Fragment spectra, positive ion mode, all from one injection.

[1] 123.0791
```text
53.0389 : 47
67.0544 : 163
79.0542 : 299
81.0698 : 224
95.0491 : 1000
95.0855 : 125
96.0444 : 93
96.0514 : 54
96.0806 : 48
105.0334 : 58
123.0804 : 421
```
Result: C8H11O+; most likely C8H10O as [M+H]+. No structure assigned. Elutes at 0.2 min.
Peak assignments: 53.0389 C4H5+ (loss of C4H6O); 67.0544 C5H7+ (loss of C3H4O); 79.0542 C6H7+ (loss of C2H4O); 81.0698 C6H9+ (loss of C2H2O); 95.0491 C6H7O+ (loss of C2H4); 95.0855 C7H11+ (loss of CO); 123.0804 C8H11O+ (precursor)

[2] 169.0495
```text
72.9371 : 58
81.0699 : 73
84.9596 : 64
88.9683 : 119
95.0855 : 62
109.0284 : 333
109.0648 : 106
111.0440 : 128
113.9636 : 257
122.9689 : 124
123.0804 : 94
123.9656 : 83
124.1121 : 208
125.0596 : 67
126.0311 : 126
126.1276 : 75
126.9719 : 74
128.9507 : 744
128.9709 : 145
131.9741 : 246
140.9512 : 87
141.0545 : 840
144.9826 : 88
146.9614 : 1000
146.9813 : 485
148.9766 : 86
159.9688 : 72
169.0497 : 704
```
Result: C8H9O4+; most likely C8H8O4 as [M+H]+. No structure assigned. Much of the strong signal is not assigned to this ion. Elutes at 0.2 min.

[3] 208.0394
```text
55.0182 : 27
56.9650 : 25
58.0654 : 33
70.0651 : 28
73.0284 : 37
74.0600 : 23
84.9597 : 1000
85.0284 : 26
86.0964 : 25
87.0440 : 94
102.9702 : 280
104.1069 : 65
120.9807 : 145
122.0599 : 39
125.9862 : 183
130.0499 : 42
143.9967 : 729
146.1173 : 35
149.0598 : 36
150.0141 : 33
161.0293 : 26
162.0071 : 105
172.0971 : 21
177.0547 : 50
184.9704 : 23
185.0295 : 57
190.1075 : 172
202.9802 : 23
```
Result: Likely calcium adduct ion: CaC7H10N3O2+. Elutes at 0.3 min.

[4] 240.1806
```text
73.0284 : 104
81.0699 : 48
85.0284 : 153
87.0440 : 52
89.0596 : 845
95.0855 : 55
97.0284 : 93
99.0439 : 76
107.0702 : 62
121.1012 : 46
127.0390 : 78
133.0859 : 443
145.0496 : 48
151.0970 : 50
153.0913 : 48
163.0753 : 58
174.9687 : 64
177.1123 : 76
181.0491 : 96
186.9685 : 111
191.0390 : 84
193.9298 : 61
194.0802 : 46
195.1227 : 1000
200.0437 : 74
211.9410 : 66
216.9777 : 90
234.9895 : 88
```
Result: Tentatively 3,6,9,12-Tetraoxatetradecan-1-ol, CCOCCOCCOCCOCCO (C10H22O5, [M+NH4]+). Class: Organooxygen compounds. Elutes at 0.4 min.
Peak assignments: 73.0284 C3H5O2+; 81.0699 C6H9+; 85.0284 C4H5O2+; 87.0440 C4H7O2+; 89.0596 C4H9O2+; 95.0855 C7H11+; 97.0284 C5H5O2+; 99.0439 C5H7O2+; 107.0702 C4H11O3+; 121.1012 C9H13+; 151.0970 C6H15O4+ (loss of C4H11NO); 177.1123 C8H17O4+ (loss of C2H9NO); 195.1227 C8H19O5+ (loss of C2H7N)
Chance of each structure for C10H22O5 [M+NH4]+: 67% 3,6,9,12-Tetraoxatetradecan-1-ol, CCOCCOCCOCCOCCO; 33% other

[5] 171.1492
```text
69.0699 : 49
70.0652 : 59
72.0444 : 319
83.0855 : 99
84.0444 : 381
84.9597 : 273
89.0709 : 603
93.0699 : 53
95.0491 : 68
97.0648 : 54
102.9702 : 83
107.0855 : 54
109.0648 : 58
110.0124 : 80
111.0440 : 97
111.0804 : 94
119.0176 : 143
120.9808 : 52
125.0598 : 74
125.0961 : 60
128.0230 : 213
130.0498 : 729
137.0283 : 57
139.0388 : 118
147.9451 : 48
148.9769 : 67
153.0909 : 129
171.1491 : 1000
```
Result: Best ion formula, uncertain: C9H19N2O+. Elutes at 0.4 min.

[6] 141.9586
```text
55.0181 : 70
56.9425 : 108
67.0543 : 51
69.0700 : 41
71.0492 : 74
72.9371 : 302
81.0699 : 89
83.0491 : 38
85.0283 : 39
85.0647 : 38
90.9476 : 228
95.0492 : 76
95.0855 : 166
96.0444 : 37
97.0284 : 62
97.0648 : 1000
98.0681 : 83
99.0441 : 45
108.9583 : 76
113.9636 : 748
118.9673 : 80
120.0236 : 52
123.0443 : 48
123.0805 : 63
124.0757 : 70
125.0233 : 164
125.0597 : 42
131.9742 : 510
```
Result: Likely iron adduct ion: FeC3H4NO2+. Elutes at 0.4 min.

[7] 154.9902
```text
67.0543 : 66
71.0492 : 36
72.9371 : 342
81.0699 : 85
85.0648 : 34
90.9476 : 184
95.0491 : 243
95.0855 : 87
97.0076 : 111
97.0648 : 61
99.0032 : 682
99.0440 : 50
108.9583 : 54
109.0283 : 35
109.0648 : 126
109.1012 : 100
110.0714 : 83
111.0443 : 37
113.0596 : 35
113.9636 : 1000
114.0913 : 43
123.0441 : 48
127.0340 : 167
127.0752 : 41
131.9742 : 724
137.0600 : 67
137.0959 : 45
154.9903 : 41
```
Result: Likely iron adduct ion: FeC4H7N2O+. Elutes at 0.4 min.

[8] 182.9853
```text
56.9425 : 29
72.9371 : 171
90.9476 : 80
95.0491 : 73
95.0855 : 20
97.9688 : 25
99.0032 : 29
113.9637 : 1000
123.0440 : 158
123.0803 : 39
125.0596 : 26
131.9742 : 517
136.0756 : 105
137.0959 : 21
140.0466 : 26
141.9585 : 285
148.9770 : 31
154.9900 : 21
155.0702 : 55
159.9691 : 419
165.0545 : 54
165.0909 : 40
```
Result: Likely inorganic or metal-containing ion. Elutes at 0.4 min.

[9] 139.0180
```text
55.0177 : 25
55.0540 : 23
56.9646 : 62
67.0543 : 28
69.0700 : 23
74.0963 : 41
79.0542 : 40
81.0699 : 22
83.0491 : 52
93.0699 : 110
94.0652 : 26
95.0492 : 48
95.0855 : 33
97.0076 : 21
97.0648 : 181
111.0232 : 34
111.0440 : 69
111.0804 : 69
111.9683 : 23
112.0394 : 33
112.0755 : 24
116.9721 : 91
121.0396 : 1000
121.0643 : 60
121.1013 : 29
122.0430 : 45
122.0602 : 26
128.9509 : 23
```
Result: Not annotated. Elutes at 0.4 min.

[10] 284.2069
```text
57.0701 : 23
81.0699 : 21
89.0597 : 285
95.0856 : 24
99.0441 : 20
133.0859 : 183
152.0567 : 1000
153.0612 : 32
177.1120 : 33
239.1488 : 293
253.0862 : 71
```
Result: Best ion formula, uncertain: C12H30NO6+. Elutes at 0.4 min.

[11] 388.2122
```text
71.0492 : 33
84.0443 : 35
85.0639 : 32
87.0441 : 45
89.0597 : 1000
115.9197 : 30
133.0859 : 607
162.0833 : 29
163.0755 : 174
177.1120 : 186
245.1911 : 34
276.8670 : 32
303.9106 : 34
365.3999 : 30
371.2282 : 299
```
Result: Best ion formula, uncertain: C22H30NO5+. Elutes at 0.5 min.
Peak assignments: 87.0441 C4H7O2+; 163.0755 C10H11O2+

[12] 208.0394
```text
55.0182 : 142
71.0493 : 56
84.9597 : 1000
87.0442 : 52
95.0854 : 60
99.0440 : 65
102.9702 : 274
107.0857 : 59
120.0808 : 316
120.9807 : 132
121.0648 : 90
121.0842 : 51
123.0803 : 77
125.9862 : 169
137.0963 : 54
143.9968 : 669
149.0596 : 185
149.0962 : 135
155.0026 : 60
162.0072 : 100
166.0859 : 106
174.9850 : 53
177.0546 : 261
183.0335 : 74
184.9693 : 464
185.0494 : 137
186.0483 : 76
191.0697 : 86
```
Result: Likely calcium adduct ion: CaC7H10N3O2+. A better scan would help confirm this. Elutes at 0.5 min.

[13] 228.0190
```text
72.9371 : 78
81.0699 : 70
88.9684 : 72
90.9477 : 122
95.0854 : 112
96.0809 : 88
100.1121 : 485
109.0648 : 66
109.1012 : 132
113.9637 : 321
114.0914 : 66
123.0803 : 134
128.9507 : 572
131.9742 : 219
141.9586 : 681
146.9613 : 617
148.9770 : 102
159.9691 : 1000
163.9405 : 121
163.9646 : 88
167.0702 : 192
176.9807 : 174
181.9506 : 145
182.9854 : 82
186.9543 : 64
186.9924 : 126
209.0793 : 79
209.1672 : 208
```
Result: Likely iron adduct ion: FeC7H12N2O3+. Elutes at 0.6 min.

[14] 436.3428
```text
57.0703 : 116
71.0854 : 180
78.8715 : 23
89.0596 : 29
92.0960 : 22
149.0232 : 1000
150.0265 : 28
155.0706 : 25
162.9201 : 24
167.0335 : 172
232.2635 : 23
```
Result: C26H46NO4+; most likely C26H42O4 as [M+NH4]+. No structure assigned. Class: Benzene and substituted derivatives. Elutes at 0.6 min.
Peak assignments: 57.0703 C4H9+; 71.0854 C5H11+; 149.0232 C8H5O3+; 167.0335 C8H7O4+
Chance of each structure for C26H42O4 [M+NH4]+: 11% Dinonyl phthalate, CCCCCCCCCOC(=O)c1ccccc1C(=O)OCCCCCCCCC; 5% Octyl decyl phthalate, CCCCCCCCCCOC(=O)c1ccccc1C(=O)OCCCCCCCC; 4% 1-O-heptyl 2-O-undecyl benzene-1,2-dicarboxylate, CCCCCCCCCCCOC(=O)c1ccccc1C(=O)OCCCCCCC; 3% bis(2-ethylheptyl) benzene-1,2-dicarboxylate, CCCCCC(CC)COC(=O)c1ccccc1C(=O)OCC(CC)CCCCC; 77% other

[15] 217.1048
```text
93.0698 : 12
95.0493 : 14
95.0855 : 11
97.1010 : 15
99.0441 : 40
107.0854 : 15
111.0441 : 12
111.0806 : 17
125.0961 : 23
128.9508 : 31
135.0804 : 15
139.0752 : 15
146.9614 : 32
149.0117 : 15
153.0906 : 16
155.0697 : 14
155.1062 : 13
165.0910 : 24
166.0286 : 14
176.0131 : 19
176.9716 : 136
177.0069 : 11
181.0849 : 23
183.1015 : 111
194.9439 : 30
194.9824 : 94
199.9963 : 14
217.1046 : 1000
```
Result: Best ion formula, uncertain: C8H18NaO5+. Another ion of the same compound would help confirm this. Elutes at 0.6 min.

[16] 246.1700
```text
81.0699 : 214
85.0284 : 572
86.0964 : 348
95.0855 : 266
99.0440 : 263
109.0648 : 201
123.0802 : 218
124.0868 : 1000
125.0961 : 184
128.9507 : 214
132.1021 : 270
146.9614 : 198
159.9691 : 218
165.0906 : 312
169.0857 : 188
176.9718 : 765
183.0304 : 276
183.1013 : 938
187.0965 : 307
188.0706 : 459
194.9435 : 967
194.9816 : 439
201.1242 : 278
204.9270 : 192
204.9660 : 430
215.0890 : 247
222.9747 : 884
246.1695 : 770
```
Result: Best ion formula, uncertain: C12H24NO4+. A better scan would help confirm this. Elutes at 0.6 min.

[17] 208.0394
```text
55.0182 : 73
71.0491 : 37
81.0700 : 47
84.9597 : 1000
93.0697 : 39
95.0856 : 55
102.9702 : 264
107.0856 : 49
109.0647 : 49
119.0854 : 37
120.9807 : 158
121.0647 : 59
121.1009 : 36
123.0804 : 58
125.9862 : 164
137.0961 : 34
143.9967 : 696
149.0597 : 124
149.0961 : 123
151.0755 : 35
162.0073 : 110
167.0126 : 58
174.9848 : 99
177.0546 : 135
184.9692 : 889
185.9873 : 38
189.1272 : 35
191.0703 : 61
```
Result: Small ions: 55.0182 C3H3O+. Elutes at 0.6 min.

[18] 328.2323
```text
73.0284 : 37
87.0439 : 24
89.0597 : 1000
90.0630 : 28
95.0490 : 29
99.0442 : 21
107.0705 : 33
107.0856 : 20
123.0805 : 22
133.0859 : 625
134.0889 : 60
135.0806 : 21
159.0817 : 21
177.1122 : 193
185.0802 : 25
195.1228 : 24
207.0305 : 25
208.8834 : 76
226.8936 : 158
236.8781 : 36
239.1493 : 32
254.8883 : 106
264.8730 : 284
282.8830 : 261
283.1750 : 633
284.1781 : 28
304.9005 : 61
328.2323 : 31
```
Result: Best ion formula, uncertain: C14H34NO7+. Elutes at 0.7 min.
Peak assignments: 89.0597 C4H9O2+; 133.0859 C6H13O3+; 177.1122 C8H17O4+; 283.1750 C12H27O7+ (loss of C2H7N); 328.2323 C14H34NO7+ (precursor)
Chance of each structure for C14H30O7 [M+NH4]+: 28% CCOCCOCCOCCOCCOCCOCCO; 7% CCC(O)COCCOCCOCCOCCOCCO; 65% other

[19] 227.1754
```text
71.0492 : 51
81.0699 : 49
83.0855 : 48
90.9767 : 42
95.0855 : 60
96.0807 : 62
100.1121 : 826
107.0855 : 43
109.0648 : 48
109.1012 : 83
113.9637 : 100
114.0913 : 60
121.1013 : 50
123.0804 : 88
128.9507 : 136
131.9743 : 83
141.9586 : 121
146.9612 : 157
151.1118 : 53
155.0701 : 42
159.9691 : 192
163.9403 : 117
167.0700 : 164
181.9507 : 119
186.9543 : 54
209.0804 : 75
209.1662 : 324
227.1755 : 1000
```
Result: Best ion formula, uncertain: C12H23N2O2+. Elutes at 0.7 min.

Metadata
Source given for the study: built environment
Instrument: Q Exactive
Study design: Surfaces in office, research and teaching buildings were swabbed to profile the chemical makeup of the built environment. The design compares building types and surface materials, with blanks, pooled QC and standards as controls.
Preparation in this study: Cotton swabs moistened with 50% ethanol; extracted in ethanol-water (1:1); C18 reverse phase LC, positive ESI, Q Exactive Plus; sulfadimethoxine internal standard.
Sample: extract: 50% ethanol; material: plastic surface swab; surface location: cafe counter; setting: office building; method: C18 positive ESI Q Exactive Plus
Dataset: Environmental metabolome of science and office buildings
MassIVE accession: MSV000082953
